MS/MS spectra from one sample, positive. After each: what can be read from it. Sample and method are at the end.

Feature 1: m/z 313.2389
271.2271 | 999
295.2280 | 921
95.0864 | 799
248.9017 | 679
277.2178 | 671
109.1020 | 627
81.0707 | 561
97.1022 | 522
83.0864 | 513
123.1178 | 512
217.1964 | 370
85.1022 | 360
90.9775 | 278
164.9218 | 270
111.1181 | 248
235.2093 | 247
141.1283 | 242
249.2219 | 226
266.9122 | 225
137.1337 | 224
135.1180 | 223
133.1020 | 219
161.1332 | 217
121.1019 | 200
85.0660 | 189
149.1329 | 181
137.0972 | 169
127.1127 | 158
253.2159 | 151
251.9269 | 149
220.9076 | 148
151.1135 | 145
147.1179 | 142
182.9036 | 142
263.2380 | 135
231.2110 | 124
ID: Ion formula C18H33O4+; adduct and structure open. Estimated probability 0.98. The spectrum may be mixed. RT = 1404 s Collision energy 25.
Peak assignments: 295.2280 C18H31O3+ (H2O lost); 277.2178 C18H29O2+ (2 H2O lost); 217.1964 C16H25+ (C2H8O4 lost); 161.1332 C12H17+; 151.1135 C10H15O+; 149.1329 C11H17+; 147.1179 C11H15+; 141.1283 C9H17O+; 137.1337 C10H17+; 137.0972 C9H13O+; 135.1180 C10H15+; 133.1020 C10H13+; 127.1127 C8H15O+; 123.1178 C9H15+; 121.1019 C9H13+; 111.1181 C8H15+; 109.1020 C8H13+; 97.1022 C7H13+; 95.0864 C7H11+; 85.1022 C6H13+; 85.0660 C5H9O+; 83.0864 C6H11+; 81.0707 C6H9+

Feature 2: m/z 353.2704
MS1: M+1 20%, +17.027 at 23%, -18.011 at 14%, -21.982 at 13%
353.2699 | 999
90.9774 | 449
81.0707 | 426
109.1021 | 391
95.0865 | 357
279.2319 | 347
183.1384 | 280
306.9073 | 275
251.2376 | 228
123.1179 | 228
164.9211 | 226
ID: Ion formula C21H37O4+; adduct and structure open. A better scan would help confirm this. RT = 1405 s Collision energy 25.

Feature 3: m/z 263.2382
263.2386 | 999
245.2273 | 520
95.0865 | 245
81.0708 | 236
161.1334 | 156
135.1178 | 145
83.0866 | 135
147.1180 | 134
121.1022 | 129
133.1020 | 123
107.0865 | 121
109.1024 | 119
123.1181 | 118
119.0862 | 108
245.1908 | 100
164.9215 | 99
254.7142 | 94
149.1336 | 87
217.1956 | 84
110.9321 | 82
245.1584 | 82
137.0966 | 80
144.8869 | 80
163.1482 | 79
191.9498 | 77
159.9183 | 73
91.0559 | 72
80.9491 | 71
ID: Ion formula C18H31O+; adduct and structure open. Class: Fatty Acyls. Estimated probability 1.00. The spectrum may be mixed. RT = 1405 s Collision energy 25.
Peak assignments: 263.2386 C18H31O+ precursor; 161.1334 C12H17+; 149.1336 C11H17+; 147.1180 C11H15+; 137.0966 C9H13O+; 135.1178 C10H15+; 133.1020 C10H13+; 123.1181 C9H15+; 121.1022 C9H13+; 119.0862 C9H11+; 109.1024 C8H13+; 107.0865 C8H11+; 95.0865 C7H11+; 91.0559 C7H7+; 83.0866 C6H11+; 81.0708 C6H9+

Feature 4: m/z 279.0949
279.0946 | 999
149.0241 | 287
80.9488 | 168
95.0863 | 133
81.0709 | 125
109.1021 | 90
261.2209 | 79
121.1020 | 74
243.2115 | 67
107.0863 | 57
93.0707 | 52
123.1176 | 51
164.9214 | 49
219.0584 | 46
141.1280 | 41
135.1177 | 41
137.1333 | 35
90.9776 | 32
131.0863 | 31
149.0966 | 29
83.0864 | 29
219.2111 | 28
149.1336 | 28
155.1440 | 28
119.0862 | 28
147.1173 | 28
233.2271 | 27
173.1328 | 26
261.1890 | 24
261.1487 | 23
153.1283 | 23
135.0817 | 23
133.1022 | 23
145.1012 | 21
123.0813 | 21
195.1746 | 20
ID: Low-mass fragments fit 123.0813 C8H11O+, 95.0863 C7H11+, 93.0707 C7H9+, 83.0864 C6H11+, 81.0709 C6H9+. The spectrum may be mixed. RT = 1405 s Collision energy 25.

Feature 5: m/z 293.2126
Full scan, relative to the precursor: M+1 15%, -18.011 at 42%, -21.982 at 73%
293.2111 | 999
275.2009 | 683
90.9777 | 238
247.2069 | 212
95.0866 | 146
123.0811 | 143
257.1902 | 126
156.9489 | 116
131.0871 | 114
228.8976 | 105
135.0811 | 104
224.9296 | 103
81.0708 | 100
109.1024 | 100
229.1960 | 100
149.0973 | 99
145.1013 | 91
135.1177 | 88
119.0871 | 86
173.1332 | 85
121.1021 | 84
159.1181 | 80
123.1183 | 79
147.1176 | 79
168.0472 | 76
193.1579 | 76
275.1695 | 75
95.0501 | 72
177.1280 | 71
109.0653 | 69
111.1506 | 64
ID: Neutral losses: CH2O2 to 247.2069, CH2O2 + H2O to 229.1960. Low-mass fragments fit 173.1332 C13H17+, 159.1181 C12H15+, 149.0973 C10H13O+, 147.1176 C11H15+, 135.1177 C10H15+, 131.0871 C10H11+, 123.1183 C9H15+, 123.0811 C8H11O+, 121.1021 C9H13+, 119.0871 C9H11+, 109.1024 C8H13+, 109.0653 C7H9O+, 95.0866 C7H11+, 95.0501 C6H7O+, 81.0708 C6H9+. RT = 1403 s Collision energy 25.

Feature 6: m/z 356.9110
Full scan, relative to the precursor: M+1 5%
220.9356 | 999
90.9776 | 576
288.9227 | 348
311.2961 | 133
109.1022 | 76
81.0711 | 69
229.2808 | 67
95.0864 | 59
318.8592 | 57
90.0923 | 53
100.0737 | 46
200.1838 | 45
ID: Low-mass fragments fit 109.1022 C8H13+, 95.0864 C7H11+, 90.0923 C4H12NO+, 81.0711 C6H9+. RT = 1404 s Collision energy 25.

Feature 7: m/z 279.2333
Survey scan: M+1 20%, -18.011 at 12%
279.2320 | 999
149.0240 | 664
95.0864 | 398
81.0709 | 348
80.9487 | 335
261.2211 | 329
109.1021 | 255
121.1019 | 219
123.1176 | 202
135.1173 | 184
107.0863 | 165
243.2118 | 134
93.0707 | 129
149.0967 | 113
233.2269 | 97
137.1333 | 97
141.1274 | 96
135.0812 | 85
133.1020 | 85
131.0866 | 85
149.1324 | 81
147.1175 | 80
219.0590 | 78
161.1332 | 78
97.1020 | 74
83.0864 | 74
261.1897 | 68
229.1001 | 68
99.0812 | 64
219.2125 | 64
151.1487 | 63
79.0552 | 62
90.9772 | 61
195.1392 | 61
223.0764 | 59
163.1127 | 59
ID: Ion formula C18H31O2+; adduct and structure open. Class: Fatty Acyls. Estimated probability 1.00. RT = 1406 s Collision energy 25.
Peak assignments: 279.2320 C18H31O2+ precursor; 243.2118 C18H27+ (2 H2O lost); 219.2125 C16H27+ (C2H4O2 lost); 195.1392 C12H19O2+ (C6H12 lost); 163.1127 C11H15O+; 161.1332 C12H17+; 151.1487 C11H19+; 149.0967 C10H13O+; 147.1175 C11H15+; 137.1333 C10H17+; 135.1173 C10H15+; 135.0812 C9H11O+; 133.1020 C10H13+; 131.0866 C10H11+; 123.1176 C9H15+; 121.1019 C9H13+; 109.1021 C8H13+; 107.0863 C8H11+; 99.0812 C6H11O+; 97.1020 C7H13+; 95.0864 C7H11+; 93.0707 C7H9+; 83.0864 C6H11+; 81.0709 C6H9+; 79.0552 C6H7+

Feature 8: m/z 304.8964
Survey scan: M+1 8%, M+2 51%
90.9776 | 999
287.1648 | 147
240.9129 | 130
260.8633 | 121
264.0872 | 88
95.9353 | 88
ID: Reads as inorganic or metal-containing ion. A better scan would help confirm this. Estimated probability 0.78. RT = 1405 s Collision energy 25.

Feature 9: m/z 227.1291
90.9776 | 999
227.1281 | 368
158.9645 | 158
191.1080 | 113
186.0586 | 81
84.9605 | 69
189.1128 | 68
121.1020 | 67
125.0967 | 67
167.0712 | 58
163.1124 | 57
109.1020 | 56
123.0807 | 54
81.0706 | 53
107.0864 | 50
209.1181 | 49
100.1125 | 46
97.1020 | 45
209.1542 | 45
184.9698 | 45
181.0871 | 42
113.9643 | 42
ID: Best ion formula, uncertain: C12H19O4+. Possibly formed in the source. Much of the strong signal is not assigned to this ion. The spectrum may be mixed. RT = 1405 s Collision energy 25.

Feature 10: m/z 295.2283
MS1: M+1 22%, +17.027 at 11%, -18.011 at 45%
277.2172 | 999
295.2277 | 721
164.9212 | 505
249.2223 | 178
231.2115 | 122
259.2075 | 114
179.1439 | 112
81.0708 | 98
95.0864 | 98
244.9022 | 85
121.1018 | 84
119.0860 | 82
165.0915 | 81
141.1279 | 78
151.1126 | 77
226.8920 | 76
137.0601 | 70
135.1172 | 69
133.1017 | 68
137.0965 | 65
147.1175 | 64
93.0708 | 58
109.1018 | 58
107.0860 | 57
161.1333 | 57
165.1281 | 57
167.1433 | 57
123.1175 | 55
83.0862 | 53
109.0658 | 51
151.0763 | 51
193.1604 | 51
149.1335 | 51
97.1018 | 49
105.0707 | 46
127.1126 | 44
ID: Ion formula C18H31O3+; adduct and structure open. RT = 1403 s Collision energy 25.

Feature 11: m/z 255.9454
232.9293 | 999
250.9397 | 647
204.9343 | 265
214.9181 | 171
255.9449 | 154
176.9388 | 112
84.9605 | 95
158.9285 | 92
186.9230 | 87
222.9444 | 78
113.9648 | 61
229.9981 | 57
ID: Reads as inorganic or metal-containing ion. Estimated probability 0.80. The spectrum may be mixed. RT = 1405 s Collision energy 25.

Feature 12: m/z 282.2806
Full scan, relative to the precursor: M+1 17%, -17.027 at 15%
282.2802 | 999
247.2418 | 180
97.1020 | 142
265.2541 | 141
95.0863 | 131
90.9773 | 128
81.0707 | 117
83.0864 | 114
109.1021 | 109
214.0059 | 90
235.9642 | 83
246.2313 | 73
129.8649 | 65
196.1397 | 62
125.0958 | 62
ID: Ion formula C18H36NO+; adduct and structure open. Estimated probability 0.92. RT = 1403 s Collision energy 25.
Peak assignments: 282.2802 C18H36NO+ precursor; 265.2541 C18H33O+ (NH3 lost); 109.1021 C8H13+; 97.1020 C7H13+; 95.0863 C7H11+; 83.0864 C6H11+; 81.0707 C6H9+

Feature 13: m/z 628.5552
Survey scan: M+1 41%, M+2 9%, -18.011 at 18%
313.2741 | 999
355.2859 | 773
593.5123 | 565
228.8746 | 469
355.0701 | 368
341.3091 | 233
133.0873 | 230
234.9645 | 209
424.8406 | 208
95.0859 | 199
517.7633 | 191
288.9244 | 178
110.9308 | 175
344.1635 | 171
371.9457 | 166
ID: Best ion formula, uncertain: C37H74NO6+. RT = 1404 s Collision energy 25.

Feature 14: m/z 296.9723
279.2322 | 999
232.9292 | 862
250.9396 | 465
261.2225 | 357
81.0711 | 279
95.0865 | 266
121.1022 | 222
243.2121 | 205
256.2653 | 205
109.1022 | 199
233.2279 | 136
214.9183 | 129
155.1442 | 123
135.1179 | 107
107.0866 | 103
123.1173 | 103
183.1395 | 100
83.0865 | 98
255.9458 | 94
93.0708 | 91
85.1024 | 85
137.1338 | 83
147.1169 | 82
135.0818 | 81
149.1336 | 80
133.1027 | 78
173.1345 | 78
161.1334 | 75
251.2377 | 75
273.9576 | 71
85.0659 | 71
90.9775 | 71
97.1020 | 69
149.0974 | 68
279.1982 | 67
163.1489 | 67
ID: Low-mass fragments fit 95.0865 C7H11+, 93.0708 C7H9+, 85.1024 C6H13+, 85.0659 C5H9O+, 83.0865 C6H11+, 81.0711 C6H9+. The spectrum may be mixed. RT = 1402 s Collision energy 25.

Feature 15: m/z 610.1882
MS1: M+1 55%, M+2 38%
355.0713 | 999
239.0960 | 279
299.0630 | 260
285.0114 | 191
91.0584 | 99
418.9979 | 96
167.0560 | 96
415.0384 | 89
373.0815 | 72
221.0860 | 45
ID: Reads as siloxane background ion. Estimated probability 0.95. RT = 1404 s Collision energy 25.

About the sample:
Organism or sample type: Mus musculus
Mass spectrometer: Thermo Q Exactive Plus Orbitrap
Material: liver
Treatment: high-fat diet
Time: 16 weeks
Genotype: wild type
Method: positive mode, reversed phase C18
This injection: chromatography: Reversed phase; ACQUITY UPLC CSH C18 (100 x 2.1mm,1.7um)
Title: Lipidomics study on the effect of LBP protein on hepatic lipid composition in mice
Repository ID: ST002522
